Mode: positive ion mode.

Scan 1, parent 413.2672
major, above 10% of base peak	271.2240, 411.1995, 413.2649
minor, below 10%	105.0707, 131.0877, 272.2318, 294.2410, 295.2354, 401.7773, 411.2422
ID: Ion formula probably C24H38NaO4+. A better scan would help confirm this. RT 3.9 min.

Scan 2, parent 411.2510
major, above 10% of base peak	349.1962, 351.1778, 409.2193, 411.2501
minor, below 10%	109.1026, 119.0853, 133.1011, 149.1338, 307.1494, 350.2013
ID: Ion formula probably C24H36NaO4+. A better scan would help confirm this. RT 4.1 min.

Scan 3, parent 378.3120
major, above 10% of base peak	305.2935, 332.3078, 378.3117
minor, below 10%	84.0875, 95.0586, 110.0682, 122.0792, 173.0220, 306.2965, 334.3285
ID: Ion formula probably C22H40N3O2+. RT 4.1 min.

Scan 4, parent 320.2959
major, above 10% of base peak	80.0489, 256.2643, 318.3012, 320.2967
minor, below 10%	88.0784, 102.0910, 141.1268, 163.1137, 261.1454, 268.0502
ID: Ion formula probably C21H38NO+. A better scan would help confirm this. RT 3.8 min.

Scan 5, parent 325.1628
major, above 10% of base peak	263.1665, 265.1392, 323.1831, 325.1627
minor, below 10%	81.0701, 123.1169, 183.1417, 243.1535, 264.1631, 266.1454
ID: Ion formula probably C15H26NaO6+. A better scan would help confirm this. RT 3.9 min.

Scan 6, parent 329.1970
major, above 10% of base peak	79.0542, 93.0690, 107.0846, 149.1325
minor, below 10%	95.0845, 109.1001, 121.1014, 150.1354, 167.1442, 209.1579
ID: C17H29O6+; most likely C17H28O6 as [M+H]+. No structure assigned. A better scan would help confirm this. Confidence 0.83. RT 4.1 min.

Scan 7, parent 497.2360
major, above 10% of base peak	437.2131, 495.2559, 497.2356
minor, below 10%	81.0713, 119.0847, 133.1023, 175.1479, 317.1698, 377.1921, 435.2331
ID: Ion formula probably C26H35F2O7+. Confidence 0.55. RT 4.2 min.

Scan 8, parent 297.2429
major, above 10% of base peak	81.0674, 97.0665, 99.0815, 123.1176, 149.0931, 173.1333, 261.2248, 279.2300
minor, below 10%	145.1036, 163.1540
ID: The ion is C18H33O3+. RT 4.2 min.

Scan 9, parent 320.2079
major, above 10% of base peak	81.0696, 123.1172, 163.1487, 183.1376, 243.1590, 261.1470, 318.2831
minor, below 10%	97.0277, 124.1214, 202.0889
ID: C15H30NO6+; most likely C15H26O6 as [M+NH4]+. No structure assigned. A better scan would help confirm this. Confidence 0.86. RT 3.9 min.

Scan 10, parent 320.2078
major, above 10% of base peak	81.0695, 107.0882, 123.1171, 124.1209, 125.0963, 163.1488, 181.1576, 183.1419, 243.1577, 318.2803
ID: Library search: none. No formula scored well. By mass alone: 125.0963 C8H13O+, 123.1171 C9H15+, 81.0695 C6H9+. RT 3.9 min.

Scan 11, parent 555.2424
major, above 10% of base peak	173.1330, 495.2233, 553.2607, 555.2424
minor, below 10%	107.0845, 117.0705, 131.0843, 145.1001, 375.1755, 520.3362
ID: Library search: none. No formula scored well. By mass alone: 173.1330 C13H17+, 117.0705 C9H9+. RT 4.0 min.

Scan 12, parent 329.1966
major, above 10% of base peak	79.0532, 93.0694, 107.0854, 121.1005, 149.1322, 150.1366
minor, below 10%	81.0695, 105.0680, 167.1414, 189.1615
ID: Assigned ions: 149.1322 C11H17+, 107.0854 C8H11+, 93.0694 C7H9+. C17H29O6+; most likely C17H28O6 as [M+H]+. No structure assigned. Confidence 0.88. RT 4.1 min.

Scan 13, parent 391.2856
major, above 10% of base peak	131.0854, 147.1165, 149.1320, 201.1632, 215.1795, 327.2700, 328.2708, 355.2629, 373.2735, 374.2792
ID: The ion is C24H39O4+. Likely class: Steroids and steroid derivatives. Confidence 1.00. RT 3.8 min.

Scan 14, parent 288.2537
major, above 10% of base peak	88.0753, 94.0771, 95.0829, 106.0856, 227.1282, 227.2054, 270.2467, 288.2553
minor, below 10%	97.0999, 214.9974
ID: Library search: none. No formula scored well. By mass alone: 88.0753 C4H10NO+. RT 4.2 min.

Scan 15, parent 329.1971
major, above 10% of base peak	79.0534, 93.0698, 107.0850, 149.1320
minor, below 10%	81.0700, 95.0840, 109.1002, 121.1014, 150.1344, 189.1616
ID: C17H29O6+; most likely C17H28O6 as [M+H]+. No structure assigned. Confidence 0.88. RT 4.1 min.

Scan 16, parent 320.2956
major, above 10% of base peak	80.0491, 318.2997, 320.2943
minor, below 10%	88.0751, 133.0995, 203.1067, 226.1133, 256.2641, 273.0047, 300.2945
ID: Ion formula probably C21H38NO+. A better scan would help confirm this. RT 3.8 min.

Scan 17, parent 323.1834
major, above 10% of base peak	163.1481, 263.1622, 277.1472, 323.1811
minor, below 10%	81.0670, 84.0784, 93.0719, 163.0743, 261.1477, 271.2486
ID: Peaks explained: 263.1622 C14H24NaO3+, 163.1481 C12H19+. Ion formula probably C16H28NaO5+. RT 4.1 min.

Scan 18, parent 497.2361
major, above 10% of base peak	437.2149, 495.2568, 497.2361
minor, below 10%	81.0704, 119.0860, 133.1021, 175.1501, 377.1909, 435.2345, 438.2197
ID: Main product ions: 437.2149 C21H34NaO8+, 435.2345 C22H36NaO7+, 133.1021 C10H13+, 119.0860 C9H11+, 81.0704 C6H9+. Ion formula probably C23H38NaO10+. RT 4.2 min.

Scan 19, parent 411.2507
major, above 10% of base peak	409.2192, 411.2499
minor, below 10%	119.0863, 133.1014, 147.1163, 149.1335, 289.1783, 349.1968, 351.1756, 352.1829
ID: Ion formula probably C24H36NaO4+. A better scan would help confirm this. RT 4.1 min.

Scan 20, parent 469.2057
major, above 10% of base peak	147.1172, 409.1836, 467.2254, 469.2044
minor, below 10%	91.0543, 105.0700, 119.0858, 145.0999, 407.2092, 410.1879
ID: Ion formula probably C21H34NaO10+. Another ion of the same compound would help confirm this. Confidence 0.59. RT 3.8 min.

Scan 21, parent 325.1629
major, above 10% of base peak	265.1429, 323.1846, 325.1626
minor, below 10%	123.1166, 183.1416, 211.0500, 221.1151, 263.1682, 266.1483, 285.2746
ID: Ion formula probably C15H26NaO6+. A better scan would help confirm this. RT 3.9 min.

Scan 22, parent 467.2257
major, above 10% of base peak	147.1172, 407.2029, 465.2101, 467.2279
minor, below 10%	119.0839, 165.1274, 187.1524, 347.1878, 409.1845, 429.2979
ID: Fragments: 407.2029 C20H32NaO7+, 165.1274 C11H17O+, 147.1172 C11H15+. Ion formula probably C22H36NaO9+. RT 3.9 min.

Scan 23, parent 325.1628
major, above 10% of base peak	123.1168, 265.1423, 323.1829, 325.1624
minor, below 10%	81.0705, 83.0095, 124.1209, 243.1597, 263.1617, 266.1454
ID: C15H26NaO6+; most likely C15H26O6 as [M+Na]+. No structure assigned. RT 3.9 min.

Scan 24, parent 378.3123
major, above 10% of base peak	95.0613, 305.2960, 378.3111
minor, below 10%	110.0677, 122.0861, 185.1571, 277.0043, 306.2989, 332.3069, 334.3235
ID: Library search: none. Ranked ion formulas (unconfirmed): C22H40N3O2+ (score 0.16, explains 30%). Losses from the precursor: CH2O2 to 332.3069. RT 4.2 min.

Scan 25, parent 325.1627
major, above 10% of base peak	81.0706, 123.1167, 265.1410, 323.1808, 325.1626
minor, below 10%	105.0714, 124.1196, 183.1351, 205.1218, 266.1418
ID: Ion formula probably C15H26NaO6+. RT 3.8 min.

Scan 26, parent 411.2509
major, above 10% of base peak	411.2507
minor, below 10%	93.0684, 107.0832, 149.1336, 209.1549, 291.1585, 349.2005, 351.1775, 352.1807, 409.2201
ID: Ion formula probably C24H36NaO4+. A better scan would help confirm this. RT 4.0 min.

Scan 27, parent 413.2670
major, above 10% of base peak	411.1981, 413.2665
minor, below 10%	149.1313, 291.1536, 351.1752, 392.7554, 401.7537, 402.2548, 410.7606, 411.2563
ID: Ion formula probably C24H38NaO4+. A better scan would help confirm this. RT 4.0 min.

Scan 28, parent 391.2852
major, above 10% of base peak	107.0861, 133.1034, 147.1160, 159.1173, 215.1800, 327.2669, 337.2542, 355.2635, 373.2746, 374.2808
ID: Peaks explained: 373.2746 C24H37O3+, 355.2635 C24H35O2+, 215.1800 C16H23+, 159.1173 C12H15+, 147.1160 C11H15+, 107.0861 C8H11+. [M+H]+ of C24H38O4; a weak lead is 12-Ketolithocholic acid, CC(CCC(=O)O)C1CCC2C3CCC4CC(O)CCC4(C)C3CC(=O)C12C or something close to it. Confidence 0.50. RT 3.8 min.
Chance of each structure for C24H38O4 [M+H]+: 12-Ketolithocholic acid, CC(CCC(=O)O)C1CCC2C3CCC4CC(O)CCC4(C)C3CC(=O)C12C (0.11); 3beta-Hydroxy-11-oxo-5beta-cholan-24-oic Acid, CC(CCC(=O)O)C1CCC2C3CCC4CC(O)CCC4(C)C3C(=O)CC12C (0.08); CC(CCC(=O)O)C1CCC2C3CCC4CCCCC4(C)C3C(=O)C(O)C12C (0.04); 3a,7k-chenodeoxy-cholic-acid, CC(CCC(=O)O)C1CCC2C3C(=O)CC4CC(O)CCC4(C)C3CCC12C (0.04); not listed (0.73)

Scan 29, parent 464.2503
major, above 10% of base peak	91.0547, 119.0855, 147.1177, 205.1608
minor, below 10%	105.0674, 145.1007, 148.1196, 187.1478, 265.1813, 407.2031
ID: Ion formula probably C21H38NO10+. A better scan would help confirm this. Confidence 0.77. RT 3.8 min.

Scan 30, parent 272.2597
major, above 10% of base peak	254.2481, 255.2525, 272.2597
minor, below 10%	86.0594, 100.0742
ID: Ion formula probably C16H34NO2+. A better scan would help confirm this. Confidence 0.89. RT 3.9 min.

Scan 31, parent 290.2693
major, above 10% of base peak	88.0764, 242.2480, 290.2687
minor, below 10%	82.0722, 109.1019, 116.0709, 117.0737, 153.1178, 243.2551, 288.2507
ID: Ion formula probably C16H36NO3+. Confidence 0.84. RT 3.8 min.
Chance of each structure for C16H32O3 [M+NH4]+: 16-hydroxypalmitic acid, O=C(O)CCCCCCCCCCCCCCCO (0.10); not listed (0.90)

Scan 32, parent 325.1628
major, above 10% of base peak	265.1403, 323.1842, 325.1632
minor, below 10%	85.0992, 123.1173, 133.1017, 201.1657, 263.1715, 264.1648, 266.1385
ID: Ion formula probably C15H26NaO6+. RT 3.8 min.

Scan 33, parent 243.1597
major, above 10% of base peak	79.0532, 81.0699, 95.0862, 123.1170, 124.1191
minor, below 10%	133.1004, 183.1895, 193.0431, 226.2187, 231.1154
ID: C13H23O4+; most likely C13H22O4 as [M+H]+. No structure assigned. A better scan would help confirm this. Confidence 0.86. RT 3.9 min.

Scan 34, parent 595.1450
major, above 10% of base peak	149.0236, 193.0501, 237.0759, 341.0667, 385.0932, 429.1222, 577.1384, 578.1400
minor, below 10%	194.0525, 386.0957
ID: [M+H]+ of C30H26O13; best candidate, uncertain: O=C(O)c1ccc(C(=O)OCCOC(=O)c2ccc(C(=O)OCCOC(=O)c3ccc(C(=O)OCCO)cc3)cc2)cc1. Confidence 0.60. RT 4.0 min.
Chance of each structure for C30H26O13 [M+H]+: O=C(O)c1ccc(C(=O)OCCOC(=O)c2ccc(C(=O)OCCOC(=O)c3ccc(C(=O)OCCO)cc3)cc2)cc1 (0.60); not listed (0.40)

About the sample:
Source: Homo sapiens
Acquired on: maXis
Sample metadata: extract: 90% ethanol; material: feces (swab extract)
Project: AMG 500 09202016
Keywords: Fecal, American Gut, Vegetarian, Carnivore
